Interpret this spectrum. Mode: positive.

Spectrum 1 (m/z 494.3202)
> 40 %:
494.321 [precursor]
10–40 %:
104.106 [C5H14NO+],184.076 [C12H10NO+]
≤ 10 %:
99.102,166.059,171.101 [C9H15O3+],188.105,203.991,213.980,219.101 [C13H15O3+],245.141 [C15H19NO2+•],265.131 [C14H19NO4+•],288.202,311.260 [C22H33N+•],339.156 [C14H28O7P+],359.236 [C19H36O4P+],379.149,451.058
Identity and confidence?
A weak lead: LPC 16:1, C24H48NO7P, [M+H]+. (p = 0.57). Retention time: 5.5 min.

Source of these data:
Organism or sample type: Homo sapiens
MS platform: maXis
Preparation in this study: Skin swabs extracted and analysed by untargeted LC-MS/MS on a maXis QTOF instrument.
This injection: material: skin swab; clinical group: psoriasis
Dataset: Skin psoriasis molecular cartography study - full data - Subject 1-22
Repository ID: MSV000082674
